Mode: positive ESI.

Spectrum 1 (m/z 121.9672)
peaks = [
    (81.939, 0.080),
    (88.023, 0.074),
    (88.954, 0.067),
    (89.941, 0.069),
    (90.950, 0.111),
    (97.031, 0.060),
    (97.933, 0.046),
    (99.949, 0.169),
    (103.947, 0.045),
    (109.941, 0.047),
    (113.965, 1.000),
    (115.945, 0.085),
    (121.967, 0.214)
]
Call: Reads as inorganic or metal-containing ion. RT 4.6 min.

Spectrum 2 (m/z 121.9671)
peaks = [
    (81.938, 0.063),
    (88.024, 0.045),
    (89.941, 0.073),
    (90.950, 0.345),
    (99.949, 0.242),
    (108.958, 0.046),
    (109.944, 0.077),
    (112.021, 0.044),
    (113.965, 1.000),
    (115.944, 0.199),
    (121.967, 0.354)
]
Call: Reads as inorganic or metal-containing ion. RT 4.6 min.

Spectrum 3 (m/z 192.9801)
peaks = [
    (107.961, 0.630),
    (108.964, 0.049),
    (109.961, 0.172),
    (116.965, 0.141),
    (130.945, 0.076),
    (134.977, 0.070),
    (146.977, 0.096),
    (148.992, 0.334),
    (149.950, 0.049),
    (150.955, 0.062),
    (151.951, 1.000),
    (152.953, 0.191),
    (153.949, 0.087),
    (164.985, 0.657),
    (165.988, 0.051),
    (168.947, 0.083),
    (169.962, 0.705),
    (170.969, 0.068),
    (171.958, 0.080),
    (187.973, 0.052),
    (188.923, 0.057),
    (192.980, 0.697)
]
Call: Reads as inorganic or metal-containing ion. RT 4.7 min.

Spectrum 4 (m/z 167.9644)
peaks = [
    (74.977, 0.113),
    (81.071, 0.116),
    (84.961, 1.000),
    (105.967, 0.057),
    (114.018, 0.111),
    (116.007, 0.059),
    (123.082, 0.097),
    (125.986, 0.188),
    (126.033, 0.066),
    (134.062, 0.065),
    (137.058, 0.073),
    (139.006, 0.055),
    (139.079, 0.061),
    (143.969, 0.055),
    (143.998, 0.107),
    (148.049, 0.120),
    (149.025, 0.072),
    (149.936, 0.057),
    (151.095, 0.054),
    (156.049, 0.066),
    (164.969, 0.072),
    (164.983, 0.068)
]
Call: Formula: undetermined. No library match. RT 4.6 min.

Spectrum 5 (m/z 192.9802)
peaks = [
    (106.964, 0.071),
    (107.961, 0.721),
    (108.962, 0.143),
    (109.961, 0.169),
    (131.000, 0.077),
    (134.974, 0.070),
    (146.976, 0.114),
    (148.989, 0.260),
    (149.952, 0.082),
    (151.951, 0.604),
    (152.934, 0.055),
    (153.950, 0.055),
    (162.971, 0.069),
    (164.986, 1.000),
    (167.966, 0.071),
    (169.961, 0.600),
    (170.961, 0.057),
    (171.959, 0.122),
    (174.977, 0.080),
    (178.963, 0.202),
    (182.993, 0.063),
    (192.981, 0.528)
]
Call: Reads as inorganic or metal-containing ion. RT 4.6 min.

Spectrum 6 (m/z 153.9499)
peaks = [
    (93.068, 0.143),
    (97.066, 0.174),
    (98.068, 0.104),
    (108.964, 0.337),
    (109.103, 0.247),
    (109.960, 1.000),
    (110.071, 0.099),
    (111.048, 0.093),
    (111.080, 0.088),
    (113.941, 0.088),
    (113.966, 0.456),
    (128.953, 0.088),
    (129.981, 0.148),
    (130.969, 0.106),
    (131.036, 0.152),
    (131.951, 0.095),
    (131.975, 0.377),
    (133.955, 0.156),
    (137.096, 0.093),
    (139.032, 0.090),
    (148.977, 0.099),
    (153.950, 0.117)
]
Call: Neutral losses: CO2 to 109.960. Formula: undetermined. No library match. RT 4.6 min.

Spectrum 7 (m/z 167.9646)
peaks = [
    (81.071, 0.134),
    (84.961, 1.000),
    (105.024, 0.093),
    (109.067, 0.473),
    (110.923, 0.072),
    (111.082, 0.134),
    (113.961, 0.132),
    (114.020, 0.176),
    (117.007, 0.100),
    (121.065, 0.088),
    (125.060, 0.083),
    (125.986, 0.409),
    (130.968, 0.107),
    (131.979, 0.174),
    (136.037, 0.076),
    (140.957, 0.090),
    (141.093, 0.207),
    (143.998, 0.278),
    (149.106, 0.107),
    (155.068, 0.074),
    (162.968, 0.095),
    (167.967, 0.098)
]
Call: Formula: undetermined. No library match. RT 4.7 min.

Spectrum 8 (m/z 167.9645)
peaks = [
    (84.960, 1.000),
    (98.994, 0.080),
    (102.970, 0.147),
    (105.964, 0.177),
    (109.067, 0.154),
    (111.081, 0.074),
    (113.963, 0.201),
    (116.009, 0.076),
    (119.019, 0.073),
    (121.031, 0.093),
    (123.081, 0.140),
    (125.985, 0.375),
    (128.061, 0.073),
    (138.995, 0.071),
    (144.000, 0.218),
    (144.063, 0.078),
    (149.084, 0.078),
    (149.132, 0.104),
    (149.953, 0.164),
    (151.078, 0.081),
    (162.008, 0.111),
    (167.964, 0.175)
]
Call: Formula: undetermined. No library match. RT 4.7 min.

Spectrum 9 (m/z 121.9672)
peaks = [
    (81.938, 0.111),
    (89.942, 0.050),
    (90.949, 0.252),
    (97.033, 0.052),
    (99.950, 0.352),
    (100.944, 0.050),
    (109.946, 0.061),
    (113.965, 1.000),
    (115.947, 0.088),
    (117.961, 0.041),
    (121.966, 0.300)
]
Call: Reads as inorganic or metal-containing ion. RT 4.6 min.

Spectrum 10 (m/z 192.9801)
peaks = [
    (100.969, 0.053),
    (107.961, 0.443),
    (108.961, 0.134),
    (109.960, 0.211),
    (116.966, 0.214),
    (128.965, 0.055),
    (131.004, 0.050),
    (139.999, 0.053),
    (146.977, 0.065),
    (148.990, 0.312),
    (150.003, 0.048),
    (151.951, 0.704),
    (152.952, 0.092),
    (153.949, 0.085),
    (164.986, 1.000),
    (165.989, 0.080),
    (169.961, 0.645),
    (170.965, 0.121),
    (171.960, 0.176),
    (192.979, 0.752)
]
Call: Reads as inorganic or metal-containing ion. RT 4.6 min.

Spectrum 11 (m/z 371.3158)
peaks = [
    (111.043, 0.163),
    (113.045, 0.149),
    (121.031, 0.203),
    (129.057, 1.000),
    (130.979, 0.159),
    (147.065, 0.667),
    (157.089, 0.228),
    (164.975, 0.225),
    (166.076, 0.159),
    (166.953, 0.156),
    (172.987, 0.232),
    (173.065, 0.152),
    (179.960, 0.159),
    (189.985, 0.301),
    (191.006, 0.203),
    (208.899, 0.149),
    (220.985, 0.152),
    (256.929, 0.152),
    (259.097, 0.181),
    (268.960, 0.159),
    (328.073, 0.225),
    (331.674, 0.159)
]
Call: Best ion formula, uncertain: C22H43O4+. A better scan would help confirm this. Much of the strong signal is not assigned to this ion. RT 4.7 min.

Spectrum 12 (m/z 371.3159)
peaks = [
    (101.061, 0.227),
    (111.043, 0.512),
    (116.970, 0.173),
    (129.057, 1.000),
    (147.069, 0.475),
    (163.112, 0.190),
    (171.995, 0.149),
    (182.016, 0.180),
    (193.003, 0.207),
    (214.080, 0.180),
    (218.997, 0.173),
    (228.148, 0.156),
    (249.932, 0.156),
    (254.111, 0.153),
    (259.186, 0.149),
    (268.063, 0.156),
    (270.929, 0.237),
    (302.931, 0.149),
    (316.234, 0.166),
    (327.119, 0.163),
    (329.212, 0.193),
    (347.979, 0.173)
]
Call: Best ion formula, uncertain: C22H43O4+. Much of the strong signal is not assigned to this ion. RT 4.7 min.

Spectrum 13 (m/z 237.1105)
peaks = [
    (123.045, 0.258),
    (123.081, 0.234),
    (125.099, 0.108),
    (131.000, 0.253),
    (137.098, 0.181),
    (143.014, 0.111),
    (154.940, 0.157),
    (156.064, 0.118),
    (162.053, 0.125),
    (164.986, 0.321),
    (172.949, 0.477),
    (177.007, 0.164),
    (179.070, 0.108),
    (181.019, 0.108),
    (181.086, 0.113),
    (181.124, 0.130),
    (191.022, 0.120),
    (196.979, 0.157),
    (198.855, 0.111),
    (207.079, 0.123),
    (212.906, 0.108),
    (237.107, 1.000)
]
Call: Formula: undetermined. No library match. RT 4.8 min.

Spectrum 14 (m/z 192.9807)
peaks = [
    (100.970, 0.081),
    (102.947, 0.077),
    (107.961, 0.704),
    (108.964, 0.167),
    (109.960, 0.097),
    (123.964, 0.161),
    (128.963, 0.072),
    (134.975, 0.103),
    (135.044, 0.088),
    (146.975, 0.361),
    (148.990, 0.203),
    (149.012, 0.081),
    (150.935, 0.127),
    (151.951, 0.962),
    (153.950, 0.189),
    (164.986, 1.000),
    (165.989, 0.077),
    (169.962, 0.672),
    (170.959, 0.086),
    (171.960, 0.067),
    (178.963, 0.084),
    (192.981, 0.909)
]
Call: Reads as inorganic or metal-containing ion. RT 4.8 min.

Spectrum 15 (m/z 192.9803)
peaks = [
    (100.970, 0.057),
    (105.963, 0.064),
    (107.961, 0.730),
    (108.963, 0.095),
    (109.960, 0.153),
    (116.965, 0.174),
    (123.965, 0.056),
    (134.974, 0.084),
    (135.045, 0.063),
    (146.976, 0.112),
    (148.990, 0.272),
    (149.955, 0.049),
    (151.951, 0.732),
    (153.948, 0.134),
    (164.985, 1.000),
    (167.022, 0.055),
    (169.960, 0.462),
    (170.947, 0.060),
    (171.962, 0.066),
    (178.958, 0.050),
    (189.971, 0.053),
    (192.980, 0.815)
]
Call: Reads as inorganic or metal-containing ion. RT 4.7 min.

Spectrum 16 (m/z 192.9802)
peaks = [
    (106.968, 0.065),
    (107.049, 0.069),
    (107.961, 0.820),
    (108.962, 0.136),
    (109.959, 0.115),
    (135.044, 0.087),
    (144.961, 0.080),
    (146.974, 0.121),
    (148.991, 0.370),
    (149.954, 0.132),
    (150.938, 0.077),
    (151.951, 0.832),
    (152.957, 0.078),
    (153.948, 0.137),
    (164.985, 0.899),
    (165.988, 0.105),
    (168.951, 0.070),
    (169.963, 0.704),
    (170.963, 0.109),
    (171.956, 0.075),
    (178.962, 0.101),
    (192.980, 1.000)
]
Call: Reads as inorganic or metal-containing ion. RT 4.7 min.

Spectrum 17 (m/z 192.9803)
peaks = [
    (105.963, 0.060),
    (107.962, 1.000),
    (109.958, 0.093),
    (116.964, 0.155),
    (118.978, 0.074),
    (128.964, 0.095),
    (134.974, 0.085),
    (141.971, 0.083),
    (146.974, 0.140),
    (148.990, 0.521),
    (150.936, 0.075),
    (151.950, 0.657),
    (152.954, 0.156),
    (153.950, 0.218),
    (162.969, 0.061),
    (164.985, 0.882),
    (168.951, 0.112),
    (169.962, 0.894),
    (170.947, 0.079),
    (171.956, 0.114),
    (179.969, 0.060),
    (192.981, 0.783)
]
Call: Reads as inorganic or metal-containing ion. RT 4.8 min.

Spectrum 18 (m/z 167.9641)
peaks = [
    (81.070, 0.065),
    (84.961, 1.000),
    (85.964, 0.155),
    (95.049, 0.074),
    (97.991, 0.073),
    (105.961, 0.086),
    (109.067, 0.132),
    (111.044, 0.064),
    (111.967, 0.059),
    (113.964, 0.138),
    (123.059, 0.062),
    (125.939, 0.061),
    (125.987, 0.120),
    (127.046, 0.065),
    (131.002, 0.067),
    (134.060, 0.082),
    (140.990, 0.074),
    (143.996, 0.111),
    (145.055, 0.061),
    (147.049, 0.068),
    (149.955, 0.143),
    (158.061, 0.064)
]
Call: Neutral losses: H2O to 149.955. Formula: undetermined. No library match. RT 4.7 min.

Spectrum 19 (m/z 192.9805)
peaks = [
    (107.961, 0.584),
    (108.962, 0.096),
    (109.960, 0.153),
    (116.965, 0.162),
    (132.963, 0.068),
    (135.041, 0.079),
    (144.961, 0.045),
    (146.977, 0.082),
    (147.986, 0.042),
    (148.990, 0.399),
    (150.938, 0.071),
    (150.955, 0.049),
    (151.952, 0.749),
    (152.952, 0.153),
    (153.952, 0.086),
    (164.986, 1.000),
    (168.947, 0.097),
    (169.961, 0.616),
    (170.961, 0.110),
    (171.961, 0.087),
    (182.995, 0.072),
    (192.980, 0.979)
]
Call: Reads as inorganic or metal-containing ion. RT 4.8 min.

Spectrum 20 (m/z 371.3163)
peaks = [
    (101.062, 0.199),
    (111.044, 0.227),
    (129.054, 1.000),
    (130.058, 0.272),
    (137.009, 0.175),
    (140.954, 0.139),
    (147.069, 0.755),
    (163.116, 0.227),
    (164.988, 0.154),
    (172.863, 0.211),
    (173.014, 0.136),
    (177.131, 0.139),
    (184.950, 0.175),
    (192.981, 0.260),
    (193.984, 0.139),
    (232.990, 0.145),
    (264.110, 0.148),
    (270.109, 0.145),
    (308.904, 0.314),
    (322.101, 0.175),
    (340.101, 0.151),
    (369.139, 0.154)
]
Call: Best ion formula, uncertain: C22H43O4+. Much of the strong signal is not assigned to this ion. RT 4.7 min.

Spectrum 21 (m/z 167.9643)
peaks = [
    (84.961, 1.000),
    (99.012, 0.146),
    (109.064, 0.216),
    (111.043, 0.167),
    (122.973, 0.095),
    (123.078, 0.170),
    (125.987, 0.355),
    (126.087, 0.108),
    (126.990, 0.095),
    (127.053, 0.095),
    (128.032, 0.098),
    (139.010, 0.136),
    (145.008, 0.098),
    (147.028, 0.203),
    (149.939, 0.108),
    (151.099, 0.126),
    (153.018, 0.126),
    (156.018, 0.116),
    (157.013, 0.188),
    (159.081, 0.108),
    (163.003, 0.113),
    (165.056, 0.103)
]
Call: Formula: undetermined. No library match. RT 4.6 min.

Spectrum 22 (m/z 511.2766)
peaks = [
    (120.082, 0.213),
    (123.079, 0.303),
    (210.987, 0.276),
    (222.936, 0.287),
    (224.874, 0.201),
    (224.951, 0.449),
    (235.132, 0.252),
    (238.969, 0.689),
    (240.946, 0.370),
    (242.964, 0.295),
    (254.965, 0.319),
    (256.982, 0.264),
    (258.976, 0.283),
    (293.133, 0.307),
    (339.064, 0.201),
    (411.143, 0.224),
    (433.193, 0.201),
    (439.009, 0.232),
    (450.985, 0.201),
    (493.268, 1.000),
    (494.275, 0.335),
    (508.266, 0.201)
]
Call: Formula: undetermined. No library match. RT 4.8 min.

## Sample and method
Mass spectrometer: maXis 4G
Sample metadata: run type: blank
Title: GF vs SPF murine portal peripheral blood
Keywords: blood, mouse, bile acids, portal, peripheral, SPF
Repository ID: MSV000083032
